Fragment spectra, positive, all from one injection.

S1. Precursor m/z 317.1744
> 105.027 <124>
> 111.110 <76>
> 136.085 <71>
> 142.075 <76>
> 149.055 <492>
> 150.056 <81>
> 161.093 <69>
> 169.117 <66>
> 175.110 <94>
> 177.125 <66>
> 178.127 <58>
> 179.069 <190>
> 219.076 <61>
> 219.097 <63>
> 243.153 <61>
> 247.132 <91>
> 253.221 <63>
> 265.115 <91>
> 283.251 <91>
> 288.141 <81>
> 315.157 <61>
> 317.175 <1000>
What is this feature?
Tentative composition C19H25O4+. This scan alone may not settle the call. Elutes at 3.9 min.

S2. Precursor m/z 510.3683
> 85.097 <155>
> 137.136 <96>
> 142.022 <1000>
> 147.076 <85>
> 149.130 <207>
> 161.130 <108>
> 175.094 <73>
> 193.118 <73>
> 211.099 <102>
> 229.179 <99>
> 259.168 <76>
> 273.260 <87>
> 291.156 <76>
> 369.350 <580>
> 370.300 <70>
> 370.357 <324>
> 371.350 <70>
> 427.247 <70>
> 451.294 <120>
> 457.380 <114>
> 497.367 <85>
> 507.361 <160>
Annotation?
The ion is C29H53NO4P+. This scan alone may not settle the call. Elutes at 5.2 min.

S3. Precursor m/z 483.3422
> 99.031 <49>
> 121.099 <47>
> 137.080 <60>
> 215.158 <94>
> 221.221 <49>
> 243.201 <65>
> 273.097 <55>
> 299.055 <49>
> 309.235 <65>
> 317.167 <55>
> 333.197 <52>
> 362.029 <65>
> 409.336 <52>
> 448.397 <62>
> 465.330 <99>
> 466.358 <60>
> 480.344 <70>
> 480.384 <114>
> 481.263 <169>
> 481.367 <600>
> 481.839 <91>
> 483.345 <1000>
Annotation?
Tentative composition C29H48NaO4+. This ion alone may not settle the call. Elutes at 5.3 min.

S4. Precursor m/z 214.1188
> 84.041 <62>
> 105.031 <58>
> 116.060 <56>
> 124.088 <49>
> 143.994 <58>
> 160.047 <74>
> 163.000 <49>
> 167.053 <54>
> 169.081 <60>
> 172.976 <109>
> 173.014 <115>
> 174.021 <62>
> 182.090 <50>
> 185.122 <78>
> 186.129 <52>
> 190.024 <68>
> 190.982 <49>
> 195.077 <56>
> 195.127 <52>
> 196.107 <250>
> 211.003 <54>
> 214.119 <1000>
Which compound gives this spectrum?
Tentative composition C9H16N3O3+. Elutes at 0.5 min.

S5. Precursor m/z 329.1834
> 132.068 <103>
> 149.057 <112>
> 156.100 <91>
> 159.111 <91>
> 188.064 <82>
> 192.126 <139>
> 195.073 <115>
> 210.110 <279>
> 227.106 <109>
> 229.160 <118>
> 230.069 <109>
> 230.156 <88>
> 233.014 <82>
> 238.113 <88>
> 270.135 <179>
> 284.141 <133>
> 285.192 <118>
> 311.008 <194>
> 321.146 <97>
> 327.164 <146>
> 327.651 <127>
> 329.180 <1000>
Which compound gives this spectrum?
Losses from the precursor: CO2 to 285.192. Elutes at 2.1 min.

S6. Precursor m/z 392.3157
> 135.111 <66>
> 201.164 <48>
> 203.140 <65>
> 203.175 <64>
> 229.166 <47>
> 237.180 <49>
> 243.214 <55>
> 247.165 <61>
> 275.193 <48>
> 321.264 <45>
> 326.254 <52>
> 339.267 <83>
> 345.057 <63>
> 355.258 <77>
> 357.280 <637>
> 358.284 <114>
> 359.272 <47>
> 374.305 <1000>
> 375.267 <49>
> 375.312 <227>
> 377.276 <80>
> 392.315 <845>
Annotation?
Ion C24H42NO3+, likely [M+H]+ of C24H41NO3; structure open. Elutes at 3.5 min.
Fragment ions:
  201.164 C15H21+
  203.140 C14H19O+
  339.267 C24H35O+ (loss of 2 H2O + NH3)
  357.280 C24H37O2+ (loss of H2O + NH3)
  374.305 C24H40NO2+ (loss of H2O)
  392.315 C24H42NO3+ precursor

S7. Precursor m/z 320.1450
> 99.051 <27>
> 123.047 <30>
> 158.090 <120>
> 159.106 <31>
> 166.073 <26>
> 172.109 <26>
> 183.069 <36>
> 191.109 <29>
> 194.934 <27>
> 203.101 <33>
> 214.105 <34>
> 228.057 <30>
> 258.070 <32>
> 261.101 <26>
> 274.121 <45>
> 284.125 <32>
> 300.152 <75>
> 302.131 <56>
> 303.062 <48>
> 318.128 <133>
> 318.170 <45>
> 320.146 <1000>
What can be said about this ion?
Losses from the precursor: 2 H2O to 284.125, C6H10O5 to 158.090. Elutes at 0.4 min.

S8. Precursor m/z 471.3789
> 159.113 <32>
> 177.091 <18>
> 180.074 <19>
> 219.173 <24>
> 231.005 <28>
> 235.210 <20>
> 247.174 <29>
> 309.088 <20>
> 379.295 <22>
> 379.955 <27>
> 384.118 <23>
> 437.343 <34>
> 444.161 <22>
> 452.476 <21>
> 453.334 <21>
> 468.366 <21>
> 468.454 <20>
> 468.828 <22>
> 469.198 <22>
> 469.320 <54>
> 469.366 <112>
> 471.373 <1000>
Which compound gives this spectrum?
Tentative composition C26H51N2O5+. This ion alone may not settle the call. Elutes at 5.2 min.

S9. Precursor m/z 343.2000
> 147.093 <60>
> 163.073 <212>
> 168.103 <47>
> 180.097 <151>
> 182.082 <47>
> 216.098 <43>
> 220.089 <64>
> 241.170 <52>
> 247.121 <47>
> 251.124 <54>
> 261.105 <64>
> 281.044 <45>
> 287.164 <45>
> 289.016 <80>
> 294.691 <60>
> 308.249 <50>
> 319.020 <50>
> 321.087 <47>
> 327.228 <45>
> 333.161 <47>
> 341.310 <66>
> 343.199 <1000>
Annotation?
Tentative composition C18H28N2NaO3+. This ion alone may not settle the call. Elutes at 3.4 min.

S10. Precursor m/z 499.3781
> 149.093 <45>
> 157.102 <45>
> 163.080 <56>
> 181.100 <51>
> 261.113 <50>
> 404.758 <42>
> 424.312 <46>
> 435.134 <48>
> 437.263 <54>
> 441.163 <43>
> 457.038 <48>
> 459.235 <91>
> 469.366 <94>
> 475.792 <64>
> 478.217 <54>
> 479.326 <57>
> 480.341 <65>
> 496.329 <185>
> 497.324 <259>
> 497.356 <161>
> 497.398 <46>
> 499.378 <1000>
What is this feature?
Losses from the precursor: CH2O to 469.366. Elutes at 4.5 min.

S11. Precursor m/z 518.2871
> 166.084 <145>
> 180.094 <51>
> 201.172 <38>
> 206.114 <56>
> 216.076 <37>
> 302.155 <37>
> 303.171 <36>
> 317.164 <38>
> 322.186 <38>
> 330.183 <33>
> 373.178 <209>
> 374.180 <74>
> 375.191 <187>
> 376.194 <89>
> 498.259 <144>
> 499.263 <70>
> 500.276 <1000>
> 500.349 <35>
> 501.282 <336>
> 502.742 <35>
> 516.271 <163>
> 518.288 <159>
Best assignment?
Tentative formulas, best first: C27H40N3O7+ (score 0.15, explains 88%). Losses from the precursor: H2O to 500.276. Elutes at 3.0 min.

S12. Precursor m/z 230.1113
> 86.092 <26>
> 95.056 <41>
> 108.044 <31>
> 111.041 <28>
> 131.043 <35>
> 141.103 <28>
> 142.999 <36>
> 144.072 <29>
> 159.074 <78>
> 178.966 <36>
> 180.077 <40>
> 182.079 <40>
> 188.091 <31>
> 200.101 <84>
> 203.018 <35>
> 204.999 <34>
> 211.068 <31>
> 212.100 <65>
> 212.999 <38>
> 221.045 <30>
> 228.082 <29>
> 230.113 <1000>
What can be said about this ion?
Losses from the precursor: H2O to 212.100, CH2O to 200.101. Elutes at 0.4 min.

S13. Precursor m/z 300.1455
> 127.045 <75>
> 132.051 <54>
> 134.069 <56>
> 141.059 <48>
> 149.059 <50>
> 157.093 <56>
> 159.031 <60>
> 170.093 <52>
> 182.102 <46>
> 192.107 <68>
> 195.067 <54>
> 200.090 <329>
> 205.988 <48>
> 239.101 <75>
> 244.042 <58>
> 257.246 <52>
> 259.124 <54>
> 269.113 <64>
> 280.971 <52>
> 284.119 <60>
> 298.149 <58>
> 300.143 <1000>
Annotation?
Unknown. Elutes at 0.4 min.

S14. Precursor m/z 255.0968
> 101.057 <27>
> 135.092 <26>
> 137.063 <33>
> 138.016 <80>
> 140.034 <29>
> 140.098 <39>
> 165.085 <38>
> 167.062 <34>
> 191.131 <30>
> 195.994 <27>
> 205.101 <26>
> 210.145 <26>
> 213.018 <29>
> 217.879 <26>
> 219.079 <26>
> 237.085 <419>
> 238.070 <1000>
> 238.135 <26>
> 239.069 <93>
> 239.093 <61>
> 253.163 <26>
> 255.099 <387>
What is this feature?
The ion is C11H15N2O5+. This scan alone may not settle the call. Elutes at 2.3 min.
Fragment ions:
  237.085 C11H13N2O4+ (loss of H2O)
  238.070 C11H12NO5+ (loss of NH3)
  255.099 C11H15N2O5+ precursor

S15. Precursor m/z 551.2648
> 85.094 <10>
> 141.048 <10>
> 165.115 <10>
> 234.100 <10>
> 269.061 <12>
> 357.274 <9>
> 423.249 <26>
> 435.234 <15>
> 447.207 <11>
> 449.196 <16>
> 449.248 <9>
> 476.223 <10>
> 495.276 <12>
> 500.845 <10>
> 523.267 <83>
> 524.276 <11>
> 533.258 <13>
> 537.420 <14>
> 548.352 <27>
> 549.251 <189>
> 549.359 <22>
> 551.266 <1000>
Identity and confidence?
Tentative formulas, best first: C33H35N4O4+ (score 0.13, explains 63%). Losses from the precursor: CO to 523.267. Elutes at 5.2 min.

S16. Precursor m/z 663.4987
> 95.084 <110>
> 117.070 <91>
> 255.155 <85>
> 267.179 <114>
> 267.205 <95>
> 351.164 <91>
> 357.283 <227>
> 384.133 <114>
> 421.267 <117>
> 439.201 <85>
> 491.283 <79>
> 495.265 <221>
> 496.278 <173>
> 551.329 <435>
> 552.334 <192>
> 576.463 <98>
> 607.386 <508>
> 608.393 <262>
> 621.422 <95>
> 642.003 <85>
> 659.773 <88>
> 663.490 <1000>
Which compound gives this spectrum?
Tentative composition C36H68N2NaO7+. This ion alone may not settle the call. Some main peaks are unassigned, so the spectrum may be mixed. Elutes at 6.6 min.

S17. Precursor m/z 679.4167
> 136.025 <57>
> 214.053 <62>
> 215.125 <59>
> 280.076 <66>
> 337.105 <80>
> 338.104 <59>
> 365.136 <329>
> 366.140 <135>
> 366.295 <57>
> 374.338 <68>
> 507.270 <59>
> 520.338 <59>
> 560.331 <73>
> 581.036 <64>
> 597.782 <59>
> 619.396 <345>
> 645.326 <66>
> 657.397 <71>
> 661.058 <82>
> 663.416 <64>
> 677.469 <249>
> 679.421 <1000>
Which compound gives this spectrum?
Losses from the precursor: C2H4O2 to 619.396. Elutes at 5.3 min.

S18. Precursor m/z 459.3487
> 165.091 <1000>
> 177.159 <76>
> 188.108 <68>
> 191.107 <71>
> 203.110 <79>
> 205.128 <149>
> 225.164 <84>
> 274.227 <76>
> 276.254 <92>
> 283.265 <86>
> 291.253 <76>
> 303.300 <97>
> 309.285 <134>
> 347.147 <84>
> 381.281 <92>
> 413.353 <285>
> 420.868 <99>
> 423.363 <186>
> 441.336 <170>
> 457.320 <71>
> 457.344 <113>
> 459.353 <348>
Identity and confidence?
The ion is C29H47O4+. This scan alone may not settle the call. Elutes at 5.5 min.
Fragment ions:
  165.091 C10H13O2+
  191.107 C12H15O2+
  225.164 C17H21+
  291.253 C16H35O4+
  303.300 C22H39+
  441.336 C29H45O3+ (loss of H2O)

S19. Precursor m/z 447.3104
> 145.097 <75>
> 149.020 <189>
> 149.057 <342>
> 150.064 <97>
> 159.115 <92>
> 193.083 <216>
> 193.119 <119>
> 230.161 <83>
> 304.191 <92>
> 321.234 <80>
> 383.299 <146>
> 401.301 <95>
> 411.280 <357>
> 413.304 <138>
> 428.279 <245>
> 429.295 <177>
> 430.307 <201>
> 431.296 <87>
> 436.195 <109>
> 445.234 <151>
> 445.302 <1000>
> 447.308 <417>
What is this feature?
Tentative composition C27H43O5+. This scan alone may not settle the call. Some main peaks are unassigned, so the spectrum may be mixed. Elutes at 3.7 min.

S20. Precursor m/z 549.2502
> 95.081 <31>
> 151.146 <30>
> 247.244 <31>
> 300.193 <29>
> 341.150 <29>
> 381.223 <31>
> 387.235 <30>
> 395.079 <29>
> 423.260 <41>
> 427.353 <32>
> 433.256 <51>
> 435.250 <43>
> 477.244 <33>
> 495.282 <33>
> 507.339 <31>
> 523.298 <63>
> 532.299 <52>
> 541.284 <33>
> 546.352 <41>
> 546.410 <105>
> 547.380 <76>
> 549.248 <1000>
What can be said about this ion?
Unknown. Elutes at 5.2 min.

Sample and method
Sample origin: Homo sapiens
Mass spectrometer: maXis
Study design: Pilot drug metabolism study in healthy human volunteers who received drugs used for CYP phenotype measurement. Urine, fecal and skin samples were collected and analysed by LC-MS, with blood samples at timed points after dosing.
Clinical group: healthy
Material: feces
Project: DrugMetabolism
